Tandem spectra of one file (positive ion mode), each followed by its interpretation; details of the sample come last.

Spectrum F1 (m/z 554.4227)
strong (>30%): 59.0499 [C3H7O+] 59.0613 73.0291 [C3H5O2+] 88.1127 89.0605 [C4H9O2+] 91.9288 117.0552 [C5H9O3+] 133.0865 [C6H13O3+] 554.4291 [C28H60NO9+ precursor]
medium (5-30%): 71.0864 [C5H11+] 79.8768 90.8784 91.9347 95.0860 [C7H11+] 138.0639 184.0738 185.0865 318.7021 327.2030 [C14H31O8+] 355.1979 [C15H31O9+] 390.7202 501.3972
Tentative composition C28H60NO9+. RT = 4.4 min

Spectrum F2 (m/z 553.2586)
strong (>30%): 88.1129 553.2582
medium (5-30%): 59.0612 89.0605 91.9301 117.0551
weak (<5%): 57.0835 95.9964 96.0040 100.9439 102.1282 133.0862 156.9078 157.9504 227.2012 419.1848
Fragments with one fitting formula: 117.0551 C5H9O3+, 102.1282 C6H16N+, 89.0605 C4H9O2+, 88.1129 C5H14N+, 59.0612 C2H7N2+. Possible markers: 89.0605 (polyethylene glycol unit). RT = 4.4 min

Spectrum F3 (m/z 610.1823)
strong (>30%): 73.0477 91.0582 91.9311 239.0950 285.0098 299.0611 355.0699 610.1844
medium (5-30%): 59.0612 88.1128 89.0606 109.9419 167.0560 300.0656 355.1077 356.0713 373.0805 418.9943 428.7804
Reads as siloxane background ion. RT = 4.4 min

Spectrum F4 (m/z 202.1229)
strong (>30%): 174.0917 [C11H12NO+] 202.1230 [C13H16NO+ precursor]
weak (<5%): 175.0953
[M+H]+ of C13H15NO; best candidate, uncertain: 6-ethoxy-2,4-dimethylquinoline, CCOc1ccc2nc(C)cc(C)c2c1. Likely class: Quinolines and derivatives. RT = 4.5 min.
Ranked candidates for C13H15NO [M+H]+: 0.67 6-ethoxy-2,4-dimethylquinoline, CCOc1ccc2nc(C)cc(C)c2c1 | 0.33 something else

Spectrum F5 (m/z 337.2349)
strong (>30%): 337.2359 [C18H34NaO4+ precursor]
medium (5-30%): 59.0613 103.0760 [C5H11O2+]
weak (<5%): 57.0711 [C4H9+] 59.0500 [C3H7O+] 59.9875 60.0817 69.0708 [C5H9+] 81.0705 [C6H9+] 83.0862 [C6H11+] 91.9299 95.0859 [C7H11+] 109.1013 [C8H13+] 144.0088 184.9210 207.0679 251.8202 279.0937 318.2980
The ion is C18H34NaO4+. Likely class: Fatty Acyls. This ion alone may not settle the call. RT = 4.5 min

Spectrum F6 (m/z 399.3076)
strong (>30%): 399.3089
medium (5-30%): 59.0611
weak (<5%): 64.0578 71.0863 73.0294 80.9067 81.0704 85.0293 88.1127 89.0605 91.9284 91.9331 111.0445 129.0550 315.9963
The ion is C21H44NaO5+. This ion alone may not settle the call. RT = 4.5 min

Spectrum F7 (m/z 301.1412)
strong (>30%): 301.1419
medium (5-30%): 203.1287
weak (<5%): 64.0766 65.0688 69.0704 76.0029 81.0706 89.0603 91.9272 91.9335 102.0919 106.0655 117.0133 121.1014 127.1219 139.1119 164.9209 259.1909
Fragments with one fitting formula: 106.0655 C7H8N+, 89.0603 C4H9O2+, 81.0706 C6H9+, 69.0704 C5H9+. Possible markers: 89.0603 (polyethylene glycol unit). RT = 4.5 min

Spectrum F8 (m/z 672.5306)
strong (>30%): 59.0613 89.0605 [C4H9O2+] 133.0864 [C6H13O3+] 459.2837 [C20H43O11+]
medium (5-30%): 57.0707 [C4H9+] 73.0291 [C3H5O2+] 87.0449 [C4H7O2+] 91.9307 177.1120 [C8H17O4+] 328.8456 460.2823
weak (<5%): 71.0863 [C5H11+] 83.0499 [C5H7O+] 412.9069 459.3347
Tentative composition C34H74NO11+. A better scan would help confirm this. RT = 4.5 min.
Ranked candidates for C34H70O11 [M+NH4]+: 0.11 CCCCCCCCCCCCCCOCCOCCOCCOCCOCCOCCOCCOCCOCCOCCO | 0.89 something else

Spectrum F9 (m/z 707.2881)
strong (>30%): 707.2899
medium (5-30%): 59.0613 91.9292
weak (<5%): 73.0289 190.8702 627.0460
Tentative composition C34H54KO9P2+. This ion alone may not settle the call. RT = 4.5 min

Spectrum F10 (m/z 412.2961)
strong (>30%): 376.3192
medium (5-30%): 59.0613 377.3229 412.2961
Mass differences fit HCl to 376.3192. Fragments with one fitting formula: 59.0613 C2H7N2+. RT = 4.5 min

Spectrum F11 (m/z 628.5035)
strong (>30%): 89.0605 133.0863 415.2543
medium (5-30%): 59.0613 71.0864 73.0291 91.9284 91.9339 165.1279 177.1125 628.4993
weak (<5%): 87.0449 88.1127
Fragments with one fitting formula: 89.0605 C4H9O2+, 73.0291 C3H5O2+, 71.0864 C5H11+, 59.0613 C2H7N2+. Possible markers: 89.0605 (polyethylene glycol unit). RT = 4.5 min

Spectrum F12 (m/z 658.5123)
strong (>30%): 59.0614 89.0604 [C4H9O2+] 133.0863 [C6H13O3+] 459.2823 [C20H43O11+]
medium (5-30%): 73.0292 [C3H5O2+] 87.0446 [C4H7O2+] 88.1126 91.9278 91.9337 177.1125 [C8H17O4+] 194.1852 371.2276 [C16H35O9+] 658.5088 [C33H72NO11+ precursor]
weak (<5%): 71.0862 [C5H11+]
Tentative composition C33H72NO11+. Likely class: Organooxygen compounds. RT = 4.5 min.
Ranked candidates for C33H68O11 [M+NH4]+: 0.22 C13-Alcohol-10-ethoxylate, CCCCCCCCCCCCCOCCOCCOCCOCCOCCOCCOCCOCCOCCOCCO | 0.16 CCCCCCCCCCCC(C)OCCOCCOCCOCCOCCOCCOCCOCCOCCOCCO | 0.62 something else

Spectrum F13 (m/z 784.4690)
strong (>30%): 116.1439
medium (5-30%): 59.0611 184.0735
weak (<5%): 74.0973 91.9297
Fragments with one fitting formula: 116.1439 C7H18N+, 59.0611 C2H7N2+. RT = 4.5 min

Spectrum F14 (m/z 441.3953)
strong (>30%): 59.0613 71.0864 [C5H11+]
medium (5-30%): 57.0707 [C4H9+] 85.1018 [C6H13+] 88.1127 95.0863 [C7H11+] 101.0602 [C5H9O2+] 111.0447 [C6H7O2+] 129.0552 [C6H9O3+] 147.0656 [C6H11O4+]
weak (<5%): 83.0497 [C5H7O+] 83.0861 [C6H11+] 89.0603 245.2271 263.2372 311.2595 [C19H35O3+]
C27H53O4+; most likely C27H52O4 as [M+H]+. No structure assigned. Likely class: Fatty Acyls. RT = 4.5 min.
Ranked candidates for C27H52O4 [M+H]+: 0.14 CCCCCCCCCCCCCOC(=O)CCCCC(=O)OCCCCCCCC (in silico) | 0.86 something else

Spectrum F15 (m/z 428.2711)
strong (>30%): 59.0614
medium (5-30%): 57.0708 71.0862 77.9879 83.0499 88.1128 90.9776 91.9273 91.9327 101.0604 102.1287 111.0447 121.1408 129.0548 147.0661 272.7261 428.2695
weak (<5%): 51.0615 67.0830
Fragments with one fitting formula: 102.1287 C6H16N+, 88.1128 C5H14N+, 71.0862 C5H11+, 59.0614 C2H7N2+, 57.0708 C4H9+. RT = 4.6 min

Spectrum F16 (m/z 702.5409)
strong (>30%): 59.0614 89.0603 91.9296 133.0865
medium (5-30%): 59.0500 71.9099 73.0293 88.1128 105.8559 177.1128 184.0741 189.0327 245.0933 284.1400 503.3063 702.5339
Fragments with one fitting formula: 89.0603 C4H9O2+, 88.1128 C5H14N+, 73.0293 C3H5O2+, 59.0614 C2H7N2+, 59.0500 C3H7O+. Possible markers: 89.0603 (polyethylene glycol unit). RT = 4.6 min

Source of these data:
Sample origin: Homo sapiens
MS platform: Q-Exactive
Preparation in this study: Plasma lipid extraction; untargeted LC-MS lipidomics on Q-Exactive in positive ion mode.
Method: positive mode LC-MS, Q-Exactive
Clinical group: early-stage lung cancer
Material: plasma
Data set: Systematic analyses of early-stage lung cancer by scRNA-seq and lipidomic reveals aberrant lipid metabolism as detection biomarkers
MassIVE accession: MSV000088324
